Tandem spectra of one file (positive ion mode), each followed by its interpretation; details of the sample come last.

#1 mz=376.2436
# 5-25%
125.075, 208.141, 210.127, 218.121, 219.130, 275.180 [C21H23+], 294.197, 303.189, 325.167, 358.245
# above 25% of base peak
209.129, 292.203, 293.187 [C21H25O+], 302.187
Best ion formula, uncertain: C22H34NO4+. A better scan would help confirm this. (p = 0.69). tR 12.8 min.

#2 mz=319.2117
# 5-25%
93.071 [C7H9+], 147.120, 159.116 [C12H15+]
# above 25% of base peak
71.049 [C4H7O+], 95.084 [C7H11+], 105.071 [C8H9+], 127.112 [C8H15O+], 131.087 [C10H11+], 133.102 [C10H13+], 145.104, 171.119, 185.133 [C14H17+], 187.148 [C14H19+], 255.205
Best ion formula, uncertain: C16H31O6+. The call may need more than this one scan. (p = 0.52). tR 12.0 min.

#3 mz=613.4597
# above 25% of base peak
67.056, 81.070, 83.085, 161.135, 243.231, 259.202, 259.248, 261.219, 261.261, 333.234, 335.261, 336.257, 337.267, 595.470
Best ion formula, uncertain: C35H65O8+. A better scan would help confirm this. tR 23.4 min.

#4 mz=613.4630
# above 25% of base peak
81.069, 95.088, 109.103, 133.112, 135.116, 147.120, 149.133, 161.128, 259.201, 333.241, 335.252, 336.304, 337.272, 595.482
Likely formula C35H64O8 ([M+H]+, ion C35H65O8+). tR 22.3 min.

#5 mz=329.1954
# above 25% of base peak
81.069 [C6H9+], 91.054 [C7H7+], 93.070 [C7H9+], 95.086 [C7H11+], 119.086 [C9H11+], 121.064 [C8H9O+], 121.101 [C9H13+], 145.101 [C11H13+], 157.101 [C12H13+], 171.116 [C13H15+], 185.131 [C14H17+], 241.194, 251.182, 269.189
Best ion formula, uncertain: C17H29O6+. The call may need more than this one scan. (p = 0.68). tR 12.9 min.
Chance of each structure for C17H28O6 [M+H]+: 2,3-bis(butoxycarbonyl)cyclohexane-1-carboxylic acid, CCCCOC(=O)C1CCCC(C(=O)O)C1C(=O)OCCCC (9%); 3,5-bis(butoxycarbonyl)cyclohexane-1-carboxylic acid, CCCCOC(=O)C1CC(C(=O)O)CC(C(=O)OCCCC)C1 (5%); 3,4-bis(butoxycarbonyl)cyclohexane-1-carboxylic acid, CCCCOC(=O)C1CCC(C(=O)O)CC1C(=O)OCCCC (4%); CC(C)COC(=O)C1CCCC(C(=O)O)C1C(=O)OCC(C)C (4%); 2,6-bis(butoxycarbonyl)cyclohexane-1-carboxylic acid, CCCCOC(=O)C1CCCC(C(=O)OCCCC)C1C(=O)O (3%); none of these (75%)

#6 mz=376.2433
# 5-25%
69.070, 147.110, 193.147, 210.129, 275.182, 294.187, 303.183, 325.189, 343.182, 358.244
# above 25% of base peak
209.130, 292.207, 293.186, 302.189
Best ion formula, uncertain: C22H34NO4+. A better scan would help confirm this. tR 12.8 min.

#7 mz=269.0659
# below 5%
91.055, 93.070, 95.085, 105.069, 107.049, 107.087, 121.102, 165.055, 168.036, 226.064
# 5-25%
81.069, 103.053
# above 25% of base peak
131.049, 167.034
Likely calcium adduct ion: CaC11H17O5+. (p = 0.64). tR 14.5 min.

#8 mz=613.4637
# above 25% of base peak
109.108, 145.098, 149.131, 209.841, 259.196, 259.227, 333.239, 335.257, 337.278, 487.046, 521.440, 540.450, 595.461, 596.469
Best ion formula, uncertain: C35H65O8+. A better scan would help confirm this. tR 23.4 min.

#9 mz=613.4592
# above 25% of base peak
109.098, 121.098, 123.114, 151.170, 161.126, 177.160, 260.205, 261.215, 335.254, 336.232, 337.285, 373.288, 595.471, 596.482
Best ion formula, uncertain: C35H65O8+. A better scan would help confirm this. tR 22.3 min.

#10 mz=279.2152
# 5-25%
69.071 [C5H9+], 79.055 [C6H7+], 82.072, 93.069 [C7H9+], 96.090, 107.083, 121.097, 123.120, 131.094, 135.117 [C10H15+]
# above 25% of base peak
67.054 [C5H7+], 81.070 [C6H9+], 95.085 [C7H11+], 109.100 [C8H13+]
Best ion formula, uncertain: C14H31O5+. The call may need more than this one scan. (p = 0.58). tR 15.8 min.

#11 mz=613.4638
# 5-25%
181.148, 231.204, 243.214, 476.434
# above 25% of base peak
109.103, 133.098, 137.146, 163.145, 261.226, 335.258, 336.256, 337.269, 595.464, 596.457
Best ion formula, uncertain: C35H65O8+. A better scan would help confirm this. tR 22.3 min.

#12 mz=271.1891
# 5-25%
81.069 [C6H9+], 97.066 [C6H9O+], 106.075, 107.087 [C8H11+], 111.079 [C7H11O+], 133.098, 143.085 [C11H11+], 155.086 [C12H11+], 169.100 [C13H13+], 187.148 [C14H19+]
# above 25% of base peak
91.056 [C7H7+], 105.070 [C8H9+], 131.086 [C10H11+], 145.100 [C11H13+]
Best ion formula, uncertain: C15H27O4+. A better scan would help confirm this. (p = 0.74). tR 13.3 min.

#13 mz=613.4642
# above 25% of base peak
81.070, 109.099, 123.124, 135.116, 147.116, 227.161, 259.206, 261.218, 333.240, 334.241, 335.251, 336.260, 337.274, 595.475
Best ion formula, uncertain: C35H65O8+. A better scan would help confirm this. tR 23.4 min.

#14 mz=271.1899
# 5-25%
69.033 [C4H5O+], 93.071 [C7H9+], 95.086 [C7H11+], 107.089, 109.100 [C8H13+], 143.087 [C11H11+], 145.101 [C11H13+], 155.083, 156.092, 169.103, 187.152
# above 25% of base peak
91.057, 105.070 [C8H9+], 131.083
Best ion formula, uncertain: C15H27O4+. A better scan would help confirm this. (p = 0.74). tR 13.3 min.

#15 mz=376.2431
# 5-25%
208.142, 210.112 [C11H16NO3+], 218.123, 275.175, 294.186 [C20H24NO+], 303.238, 304.209 [C22H26N+], 325.177, 358.250
# above 25% of base peak
209.127, 292.202, 293.189 [C21H25O+], 302.185, 303.189
Best ion formula, uncertain: C22H34NO4+. A better scan would help confirm this. (p = 0.65). tR 12.8 min.

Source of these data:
Sample origin: Eremophila micrantha
Acquired on: micrOTOF-Q II
Study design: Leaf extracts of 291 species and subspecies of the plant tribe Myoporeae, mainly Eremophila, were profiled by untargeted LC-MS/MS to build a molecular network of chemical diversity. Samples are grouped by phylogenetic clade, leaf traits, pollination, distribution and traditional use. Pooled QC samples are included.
Phylogenetic clade: h
Setting: eremean
Material: leaf extract
Project: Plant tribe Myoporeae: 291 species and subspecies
